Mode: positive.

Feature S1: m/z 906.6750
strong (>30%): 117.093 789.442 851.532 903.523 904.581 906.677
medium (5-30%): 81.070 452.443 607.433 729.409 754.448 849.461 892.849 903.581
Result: Ion formula probably C45H96NO16+. A better scan would help confirm this. Elutes at 6.3 min.

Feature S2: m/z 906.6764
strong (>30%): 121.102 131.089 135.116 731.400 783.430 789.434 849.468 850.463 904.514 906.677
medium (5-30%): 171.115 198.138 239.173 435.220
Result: Ion formula probably C45H96NO16+. A better scan would help confirm this. Elutes at 6.3 min.

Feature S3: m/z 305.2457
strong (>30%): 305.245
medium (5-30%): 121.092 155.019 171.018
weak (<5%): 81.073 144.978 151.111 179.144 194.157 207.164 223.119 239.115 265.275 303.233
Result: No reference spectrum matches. No confident formula. Elutes at 6.3 min.

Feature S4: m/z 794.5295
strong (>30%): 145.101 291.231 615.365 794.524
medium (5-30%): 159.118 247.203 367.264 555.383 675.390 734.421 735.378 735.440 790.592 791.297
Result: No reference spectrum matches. No confident formula. Small ions: 145.101 C11H13+. Elutes at 6.4 min.

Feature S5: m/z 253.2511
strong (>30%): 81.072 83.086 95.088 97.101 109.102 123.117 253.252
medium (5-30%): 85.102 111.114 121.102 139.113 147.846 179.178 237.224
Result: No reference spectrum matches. No confident formula. Small ions: 97.101 C7H13+, 85.102 C6H13+, 83.086 C6H11+. Elutes at 6.4 min.

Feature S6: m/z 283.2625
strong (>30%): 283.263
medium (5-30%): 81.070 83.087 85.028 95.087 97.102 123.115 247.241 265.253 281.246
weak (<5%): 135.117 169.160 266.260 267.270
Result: The ion is C18H35O2+. Elutes at 6.4 min.

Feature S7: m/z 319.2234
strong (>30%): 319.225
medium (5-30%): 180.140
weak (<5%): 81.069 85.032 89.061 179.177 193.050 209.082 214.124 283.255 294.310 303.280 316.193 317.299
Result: The ion is C18H32NaO3+. Another ion of the same compound would help confirm this. Elutes at 6.4 min.

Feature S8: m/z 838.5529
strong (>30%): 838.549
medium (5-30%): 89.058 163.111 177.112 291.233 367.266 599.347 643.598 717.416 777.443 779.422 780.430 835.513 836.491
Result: Ion formula probably C40H81NNaO15+. Another ion of the same compound would help confirm this. Elutes at 6.4 min.

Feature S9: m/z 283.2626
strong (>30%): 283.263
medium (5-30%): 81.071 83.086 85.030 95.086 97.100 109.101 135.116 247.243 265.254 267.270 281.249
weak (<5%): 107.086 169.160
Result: The ion is C18H35O2+. A better scan would help confirm this. Elutes at 6.4 min.

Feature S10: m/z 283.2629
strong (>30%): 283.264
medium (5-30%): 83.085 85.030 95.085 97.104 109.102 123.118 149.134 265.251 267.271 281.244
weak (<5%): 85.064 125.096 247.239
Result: The ion is C18H35O2+. Elutes at 6.4 min.

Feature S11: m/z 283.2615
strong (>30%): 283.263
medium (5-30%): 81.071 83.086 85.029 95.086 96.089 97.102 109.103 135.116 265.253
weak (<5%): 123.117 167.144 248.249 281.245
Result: The ion is C18H35O2+. A better scan would help confirm this. Elutes at 6.4 min.

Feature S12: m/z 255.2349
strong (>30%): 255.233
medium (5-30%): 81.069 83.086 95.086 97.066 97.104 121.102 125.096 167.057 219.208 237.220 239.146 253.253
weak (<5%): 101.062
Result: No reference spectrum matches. No confident formula. Elutes at 6.4 min.

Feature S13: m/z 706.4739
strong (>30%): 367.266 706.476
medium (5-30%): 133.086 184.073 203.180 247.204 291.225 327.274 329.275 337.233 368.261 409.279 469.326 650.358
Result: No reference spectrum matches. No confident formula. Elutes at 6.4 min.

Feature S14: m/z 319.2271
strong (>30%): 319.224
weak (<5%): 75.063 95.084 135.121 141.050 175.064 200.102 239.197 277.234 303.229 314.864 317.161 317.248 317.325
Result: Ion formula probably C20H31O3+. Elutes at 6.4 min.

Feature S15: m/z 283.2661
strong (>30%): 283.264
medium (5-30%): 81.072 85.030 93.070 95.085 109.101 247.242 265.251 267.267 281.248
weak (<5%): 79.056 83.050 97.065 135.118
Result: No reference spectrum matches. No confident formula. Elutes at 6.4 min.

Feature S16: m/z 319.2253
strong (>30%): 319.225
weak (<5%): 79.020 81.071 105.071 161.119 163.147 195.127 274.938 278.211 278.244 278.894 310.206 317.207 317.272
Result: Ion formula probably C20H31O3+. A better scan would help confirm this. Elutes at 6.4 min.

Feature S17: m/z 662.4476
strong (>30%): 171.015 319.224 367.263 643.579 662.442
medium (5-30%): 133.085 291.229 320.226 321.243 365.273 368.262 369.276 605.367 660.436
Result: Ion formula probably C32H65NNaO11+. Another ion of the same compound would help confirm this. Elutes at 6.5 min.

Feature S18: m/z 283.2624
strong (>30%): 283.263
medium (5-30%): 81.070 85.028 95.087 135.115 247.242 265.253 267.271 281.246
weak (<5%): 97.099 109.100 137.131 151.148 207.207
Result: The ion is C18H35O2+. Elutes at 6.5 min.

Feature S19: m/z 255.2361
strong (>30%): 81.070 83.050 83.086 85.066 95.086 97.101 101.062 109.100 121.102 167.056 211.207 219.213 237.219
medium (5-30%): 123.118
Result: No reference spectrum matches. No confident formula. Elutes at 6.5 min.

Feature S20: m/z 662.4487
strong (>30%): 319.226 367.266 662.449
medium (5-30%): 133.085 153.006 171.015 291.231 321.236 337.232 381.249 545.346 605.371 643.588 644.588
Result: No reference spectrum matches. No confident formula. Elutes at 6.5 min.

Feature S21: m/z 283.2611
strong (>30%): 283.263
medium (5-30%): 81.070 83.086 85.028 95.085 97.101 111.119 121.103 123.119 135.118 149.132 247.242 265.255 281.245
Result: The ion is C18H35O2+. A better scan would help confirm this. Elutes at 6.5 min.

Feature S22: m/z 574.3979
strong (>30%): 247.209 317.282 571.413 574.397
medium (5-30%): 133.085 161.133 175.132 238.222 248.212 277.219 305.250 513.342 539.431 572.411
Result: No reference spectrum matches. No confident formula. Small ions: 161.133 C12H17+. Elutes at 6.5 min.

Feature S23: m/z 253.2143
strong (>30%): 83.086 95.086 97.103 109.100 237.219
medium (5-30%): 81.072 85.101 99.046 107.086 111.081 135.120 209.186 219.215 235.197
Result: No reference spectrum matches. No confident formula. Small ions: 109.100 C8H13+, 95.086 C7H11+, 85.101 C6H13+. Elutes at 6.5 min.

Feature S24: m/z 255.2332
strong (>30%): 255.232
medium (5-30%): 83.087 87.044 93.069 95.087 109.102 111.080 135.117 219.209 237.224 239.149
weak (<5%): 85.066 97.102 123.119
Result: Ion formula probably C16H31O2+. Elutes at 6.5 min.

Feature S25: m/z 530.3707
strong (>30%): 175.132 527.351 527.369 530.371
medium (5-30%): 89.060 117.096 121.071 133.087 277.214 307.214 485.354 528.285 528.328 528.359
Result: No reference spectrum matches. No confident formula. Small ions: 133.087 C6H13O3+, 89.060 C4H9O2+. Elutes at 6.6 min.

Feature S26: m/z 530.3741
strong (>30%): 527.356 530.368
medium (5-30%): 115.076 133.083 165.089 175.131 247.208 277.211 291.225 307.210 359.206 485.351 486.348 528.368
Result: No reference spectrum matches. No confident formula. Losses from the precursor: CH3NO to 485.351. Small ions: 115.076 C6H11O2+. Elutes at 6.6 min.

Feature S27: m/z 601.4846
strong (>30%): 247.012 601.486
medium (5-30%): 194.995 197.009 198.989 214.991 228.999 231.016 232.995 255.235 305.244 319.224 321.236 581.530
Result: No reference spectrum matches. No confident formula. Elutes at 6.6 min.

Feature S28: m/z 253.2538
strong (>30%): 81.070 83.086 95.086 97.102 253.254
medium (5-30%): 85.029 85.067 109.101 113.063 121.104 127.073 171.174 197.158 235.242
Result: Ion formula probably C17H33O+. Elutes at 6.6 min.

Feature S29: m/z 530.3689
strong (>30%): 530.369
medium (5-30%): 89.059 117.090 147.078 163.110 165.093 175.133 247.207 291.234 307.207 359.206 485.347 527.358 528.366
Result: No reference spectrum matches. No confident formula. Losses from the precursor: CH3NO to 485.347. Small ions: 89.059 C4H9O2+. Elutes at 6.6 min.

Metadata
Acquired on: maXis
Study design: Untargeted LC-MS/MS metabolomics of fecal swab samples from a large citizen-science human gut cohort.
Run type: blank
Study: AmericanGut3K dataset
Tags: Fecal
